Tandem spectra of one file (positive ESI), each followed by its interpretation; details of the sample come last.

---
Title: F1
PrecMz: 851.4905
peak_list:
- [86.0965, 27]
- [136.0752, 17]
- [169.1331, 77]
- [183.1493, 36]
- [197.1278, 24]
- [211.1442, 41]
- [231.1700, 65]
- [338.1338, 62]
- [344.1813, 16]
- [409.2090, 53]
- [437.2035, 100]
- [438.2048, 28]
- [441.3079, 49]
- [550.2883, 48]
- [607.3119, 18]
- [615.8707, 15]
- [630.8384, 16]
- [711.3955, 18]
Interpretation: Fragments with one fitting formula: 86.0965 C5H12N+. Retention 5.1 min.

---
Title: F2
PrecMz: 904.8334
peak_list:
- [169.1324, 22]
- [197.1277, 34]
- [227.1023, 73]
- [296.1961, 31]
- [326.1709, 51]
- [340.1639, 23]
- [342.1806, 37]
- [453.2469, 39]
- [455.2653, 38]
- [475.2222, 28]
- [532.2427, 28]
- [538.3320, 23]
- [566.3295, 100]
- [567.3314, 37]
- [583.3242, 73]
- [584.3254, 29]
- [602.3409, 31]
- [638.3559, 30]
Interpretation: No annotation. Retention 5.2 min.

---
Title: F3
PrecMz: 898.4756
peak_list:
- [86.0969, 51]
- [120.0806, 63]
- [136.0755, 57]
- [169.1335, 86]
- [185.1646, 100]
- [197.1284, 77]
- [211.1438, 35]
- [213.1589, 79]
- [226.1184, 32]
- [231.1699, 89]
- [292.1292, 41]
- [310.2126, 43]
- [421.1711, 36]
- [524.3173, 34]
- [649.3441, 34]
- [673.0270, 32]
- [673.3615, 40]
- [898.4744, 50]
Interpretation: Fragments with one fitting formula: 169.1335 C9H17N2O+, 120.0806 C8H10N+, 86.0969 C5H12N+. Retention 5.2 min.

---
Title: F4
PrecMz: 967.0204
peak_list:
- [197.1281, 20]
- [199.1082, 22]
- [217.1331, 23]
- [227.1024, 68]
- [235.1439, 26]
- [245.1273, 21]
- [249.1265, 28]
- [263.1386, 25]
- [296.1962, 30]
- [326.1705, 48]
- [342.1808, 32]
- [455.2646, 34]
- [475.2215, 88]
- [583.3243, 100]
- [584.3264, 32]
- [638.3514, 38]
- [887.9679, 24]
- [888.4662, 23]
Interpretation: No confident match or formula. Retention 5.2 min.

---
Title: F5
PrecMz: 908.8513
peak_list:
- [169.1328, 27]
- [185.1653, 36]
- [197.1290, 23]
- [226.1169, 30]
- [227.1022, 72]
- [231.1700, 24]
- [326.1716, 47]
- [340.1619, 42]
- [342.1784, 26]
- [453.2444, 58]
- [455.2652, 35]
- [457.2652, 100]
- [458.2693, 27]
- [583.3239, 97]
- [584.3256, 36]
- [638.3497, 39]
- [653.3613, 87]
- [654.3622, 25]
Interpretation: Unassigned. Retention 5.2 min.

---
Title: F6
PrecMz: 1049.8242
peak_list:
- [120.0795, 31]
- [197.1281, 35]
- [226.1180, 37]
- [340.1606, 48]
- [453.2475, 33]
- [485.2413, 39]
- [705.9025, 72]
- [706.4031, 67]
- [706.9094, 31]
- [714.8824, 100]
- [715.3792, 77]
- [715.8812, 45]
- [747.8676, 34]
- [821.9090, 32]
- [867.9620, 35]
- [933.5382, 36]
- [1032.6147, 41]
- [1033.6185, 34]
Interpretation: Not annotated. Retention 5.2 min.

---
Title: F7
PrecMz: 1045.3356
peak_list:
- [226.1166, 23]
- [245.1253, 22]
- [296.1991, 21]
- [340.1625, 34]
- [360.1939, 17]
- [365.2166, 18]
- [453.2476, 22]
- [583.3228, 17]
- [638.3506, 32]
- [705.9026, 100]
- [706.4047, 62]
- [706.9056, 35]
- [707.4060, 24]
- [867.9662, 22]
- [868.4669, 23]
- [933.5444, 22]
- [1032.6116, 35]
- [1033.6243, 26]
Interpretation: Not annotated. Retention 5.3 min.

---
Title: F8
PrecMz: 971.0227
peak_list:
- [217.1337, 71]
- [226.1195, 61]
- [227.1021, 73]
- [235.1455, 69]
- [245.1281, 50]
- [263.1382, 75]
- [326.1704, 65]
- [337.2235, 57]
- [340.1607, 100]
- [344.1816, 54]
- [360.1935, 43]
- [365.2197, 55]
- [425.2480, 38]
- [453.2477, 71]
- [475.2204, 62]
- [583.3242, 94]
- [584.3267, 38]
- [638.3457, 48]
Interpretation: Unassigned. Retention 5.4 min.

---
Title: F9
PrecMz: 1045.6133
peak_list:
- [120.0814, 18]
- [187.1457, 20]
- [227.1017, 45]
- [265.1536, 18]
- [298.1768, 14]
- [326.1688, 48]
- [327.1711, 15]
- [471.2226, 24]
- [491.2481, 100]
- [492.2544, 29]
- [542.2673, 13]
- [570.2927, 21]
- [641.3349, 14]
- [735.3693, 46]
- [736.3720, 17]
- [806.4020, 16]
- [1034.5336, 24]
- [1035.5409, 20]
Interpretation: Fragments with one fitting formula: 120.0814 C8H10N+. Retention 5.9 min.

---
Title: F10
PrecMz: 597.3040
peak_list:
- [81.0706, 3]
- [98.9833, 4]
- [123.1156, 3]
- [133.1026, 2]
- [137.1333, 2]
- [149.1336, 3]
- [155.0111, 16]
- [163.1468, 2]
- [173.0197, 5, "C3H10O6P+"]
- [245.2273, 3]
- [261.0361, 4]
- [263.2333, 6]
- [317.0639, 3]
- [319.2621, 2]
- [335.0697, 4]
- [337.2730, 100, "C21H37O3+"]
- [338.2772, 21]
- [339.2811, 4]
Interpretation: A weak lead: LPI 18:2, C27H49O12P, [M+H]+. Retention 6.6 min.

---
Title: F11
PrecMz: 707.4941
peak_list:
- [205.1093, 3]
- [291.2305, 3, "C19H31O2+"]
- [707.4915, 100, "C35H72NaO12+ precursor"]
Interpretation: Best ion formula, uncertain: C35H72NaO12+. Another ion of the same compound would help confirm this. Retention 8.1 min.

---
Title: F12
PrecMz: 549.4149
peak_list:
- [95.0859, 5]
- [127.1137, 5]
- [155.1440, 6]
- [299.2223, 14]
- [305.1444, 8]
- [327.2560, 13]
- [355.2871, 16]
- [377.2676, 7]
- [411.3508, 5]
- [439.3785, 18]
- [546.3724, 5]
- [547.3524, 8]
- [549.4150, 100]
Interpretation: Best ion formula, uncertain: C31H58NaO6+. A better scan would help confirm this. Retention 11.3 min.

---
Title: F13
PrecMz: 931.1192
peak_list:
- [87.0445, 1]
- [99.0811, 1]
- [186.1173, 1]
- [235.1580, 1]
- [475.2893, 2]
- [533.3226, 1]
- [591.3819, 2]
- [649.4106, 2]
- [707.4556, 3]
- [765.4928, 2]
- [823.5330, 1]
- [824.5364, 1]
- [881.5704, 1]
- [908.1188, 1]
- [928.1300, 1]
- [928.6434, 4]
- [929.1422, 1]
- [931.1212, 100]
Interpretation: Fragments with one fitting formula: 99.0811 C6H11O+, 87.0445 C4H7O2+. Retention 11.3 min.

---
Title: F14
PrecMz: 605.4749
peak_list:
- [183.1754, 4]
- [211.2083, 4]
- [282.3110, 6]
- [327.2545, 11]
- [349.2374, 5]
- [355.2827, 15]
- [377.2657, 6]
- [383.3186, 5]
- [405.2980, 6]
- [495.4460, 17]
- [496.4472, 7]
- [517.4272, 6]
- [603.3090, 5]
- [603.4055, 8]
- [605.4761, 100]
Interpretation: Best ion formula, uncertain: C35H66NaO6+. A better scan would help confirm this. Retention 12.5 min.

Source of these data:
Source given for the study: food fermentation metagenome
Instrument: maXis
Preparation in this study: Standard ethanol extraction; C18 reversed-phase UHPLC on a Bruker maXis Impact, positive polarity LC-MS/MS.
Food category: Cheese_cow_hard
Extract: ethanol
Method: C18 RP-UHPLC, positive, maXis Impact
Material: cheddar cheese
Title: GFOP - Food - Plate7 cheese
